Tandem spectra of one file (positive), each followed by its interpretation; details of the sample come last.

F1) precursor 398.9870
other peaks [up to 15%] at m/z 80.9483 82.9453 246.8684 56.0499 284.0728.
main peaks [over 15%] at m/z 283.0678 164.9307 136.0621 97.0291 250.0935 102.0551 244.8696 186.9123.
Small ions: 136.0621 C5H6N5+, 102.0551 C4H8NO2+, 97.0291 C5H5O2+, 56.0499 C3H6N+.

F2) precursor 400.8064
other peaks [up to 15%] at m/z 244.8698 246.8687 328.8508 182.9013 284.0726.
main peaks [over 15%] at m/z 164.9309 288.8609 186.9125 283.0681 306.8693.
Reads as inorganic or metal-containing ion.

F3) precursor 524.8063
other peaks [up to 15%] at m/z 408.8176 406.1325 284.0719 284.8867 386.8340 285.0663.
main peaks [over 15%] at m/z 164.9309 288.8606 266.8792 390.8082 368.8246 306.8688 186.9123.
Reads as inorganic or metal-containing ion.

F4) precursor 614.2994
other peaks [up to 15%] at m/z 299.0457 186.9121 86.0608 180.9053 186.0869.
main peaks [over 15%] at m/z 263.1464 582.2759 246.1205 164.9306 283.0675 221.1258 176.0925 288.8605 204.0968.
Losses from the precursor: CH4O to 582.2759. Small ions: 86.0608 C4H8NO+.

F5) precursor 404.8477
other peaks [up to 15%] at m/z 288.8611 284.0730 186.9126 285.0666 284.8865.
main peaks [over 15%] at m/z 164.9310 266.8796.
Reads as inorganic or metal-containing ion.

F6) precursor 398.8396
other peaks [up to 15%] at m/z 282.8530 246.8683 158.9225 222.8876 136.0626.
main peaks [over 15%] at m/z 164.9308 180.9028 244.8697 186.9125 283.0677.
Reads as inorganic or metal-containing ion.

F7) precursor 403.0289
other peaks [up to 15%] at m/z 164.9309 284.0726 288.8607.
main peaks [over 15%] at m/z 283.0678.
Reads as inorganic or metal-containing ion.

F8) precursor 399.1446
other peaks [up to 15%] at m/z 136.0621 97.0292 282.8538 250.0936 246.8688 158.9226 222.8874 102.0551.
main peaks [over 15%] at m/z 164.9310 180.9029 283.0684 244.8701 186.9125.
Best ion formula, uncertain: C15H23N6O5S+. Much of the strong signal is not assigned to this ion.

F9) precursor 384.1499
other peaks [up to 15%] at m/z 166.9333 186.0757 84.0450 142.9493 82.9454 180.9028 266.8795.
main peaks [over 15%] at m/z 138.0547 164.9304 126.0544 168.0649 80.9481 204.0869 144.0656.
Ion C14H26NO11+, likely [M+H]+ of C14H25NO11; structure open.

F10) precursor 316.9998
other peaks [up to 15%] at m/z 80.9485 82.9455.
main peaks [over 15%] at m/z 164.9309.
Reads as inorganic or metal-containing ion.

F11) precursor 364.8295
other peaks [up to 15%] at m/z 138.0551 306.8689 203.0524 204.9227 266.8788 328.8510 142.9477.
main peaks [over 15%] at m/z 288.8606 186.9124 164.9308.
Reads as inorganic or metal-containing ion.

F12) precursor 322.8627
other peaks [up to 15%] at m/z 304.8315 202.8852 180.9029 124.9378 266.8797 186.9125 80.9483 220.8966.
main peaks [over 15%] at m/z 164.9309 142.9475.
Reads as inorganic or metal-containing ion.

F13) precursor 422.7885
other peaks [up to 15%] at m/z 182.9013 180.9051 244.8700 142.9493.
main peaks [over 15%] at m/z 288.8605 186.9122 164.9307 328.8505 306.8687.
Reads as inorganic or metal-containing ion.

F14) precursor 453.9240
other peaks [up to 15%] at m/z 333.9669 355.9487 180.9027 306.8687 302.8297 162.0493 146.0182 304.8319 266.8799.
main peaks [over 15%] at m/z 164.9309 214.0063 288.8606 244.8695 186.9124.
Reads as inorganic or metal-containing ion.

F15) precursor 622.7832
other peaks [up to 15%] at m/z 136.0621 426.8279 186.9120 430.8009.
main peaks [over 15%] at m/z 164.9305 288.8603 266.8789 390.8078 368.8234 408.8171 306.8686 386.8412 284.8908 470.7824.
Reads as inorganic or metal-containing ion.

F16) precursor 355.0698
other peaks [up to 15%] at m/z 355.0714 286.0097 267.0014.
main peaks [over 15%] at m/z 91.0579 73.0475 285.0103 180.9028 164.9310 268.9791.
Reads as siloxane background ion.

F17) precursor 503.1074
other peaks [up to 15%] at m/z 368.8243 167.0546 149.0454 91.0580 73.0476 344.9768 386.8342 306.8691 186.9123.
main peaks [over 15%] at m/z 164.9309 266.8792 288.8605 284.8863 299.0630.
Reads as inorganic or metal-containing ion.

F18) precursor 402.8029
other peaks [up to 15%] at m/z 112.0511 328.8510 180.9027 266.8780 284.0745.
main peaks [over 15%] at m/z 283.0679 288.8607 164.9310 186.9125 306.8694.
Reads as inorganic or metal-containing ion.

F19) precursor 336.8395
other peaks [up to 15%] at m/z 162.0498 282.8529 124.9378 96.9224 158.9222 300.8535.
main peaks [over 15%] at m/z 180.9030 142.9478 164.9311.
Reads as inorganic or metal-containing ion.

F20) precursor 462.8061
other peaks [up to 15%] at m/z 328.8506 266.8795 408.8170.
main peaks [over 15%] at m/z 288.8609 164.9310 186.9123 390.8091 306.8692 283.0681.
Reads as inorganic or metal-containing ion.

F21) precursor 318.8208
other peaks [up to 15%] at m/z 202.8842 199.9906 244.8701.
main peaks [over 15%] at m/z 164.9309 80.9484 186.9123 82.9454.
Reads as inorganic or metal-containing ion.

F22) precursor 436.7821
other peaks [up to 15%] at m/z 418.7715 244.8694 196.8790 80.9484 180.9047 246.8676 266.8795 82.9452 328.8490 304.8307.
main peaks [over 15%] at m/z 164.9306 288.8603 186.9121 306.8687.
Reads as inorganic or metal-containing ion.

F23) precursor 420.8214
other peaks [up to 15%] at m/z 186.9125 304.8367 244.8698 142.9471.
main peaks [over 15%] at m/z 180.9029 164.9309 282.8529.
Reads as inorganic or metal-containing ion.

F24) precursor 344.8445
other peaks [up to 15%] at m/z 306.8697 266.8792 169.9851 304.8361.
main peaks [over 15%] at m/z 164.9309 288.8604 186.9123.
Reads as inorganic or metal-containing ion.

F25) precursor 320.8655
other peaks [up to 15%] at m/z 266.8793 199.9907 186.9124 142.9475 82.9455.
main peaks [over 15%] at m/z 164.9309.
Reads as inorganic or metal-containing ion.

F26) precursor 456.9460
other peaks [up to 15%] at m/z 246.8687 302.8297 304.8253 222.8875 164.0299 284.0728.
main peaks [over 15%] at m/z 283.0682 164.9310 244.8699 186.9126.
Reads as inorganic or metal-containing ion.

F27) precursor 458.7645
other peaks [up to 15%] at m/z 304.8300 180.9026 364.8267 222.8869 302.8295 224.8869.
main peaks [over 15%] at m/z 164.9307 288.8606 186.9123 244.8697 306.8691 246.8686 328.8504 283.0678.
Reads as inorganic or metal-containing ion.

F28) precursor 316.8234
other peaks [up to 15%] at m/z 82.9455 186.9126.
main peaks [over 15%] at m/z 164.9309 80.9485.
Reads as inorganic or metal-containing ion.

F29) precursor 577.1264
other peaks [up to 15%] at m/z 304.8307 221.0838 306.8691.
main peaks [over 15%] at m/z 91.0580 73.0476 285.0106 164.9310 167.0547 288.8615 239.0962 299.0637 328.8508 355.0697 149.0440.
Reads as siloxane background ion.

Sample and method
Organism listed for the study: Rattus norvegicus
MS platform: Thermo Q Exactive HF-X Orbitrap
This injection: method: positive ion mode, reversed phase HSS T3; chromatography: Reversed phase; ACQUITY UPLC HSS T3 (100 x 2.1mm,1.8um); material: Rat H9C2 cell line
Study: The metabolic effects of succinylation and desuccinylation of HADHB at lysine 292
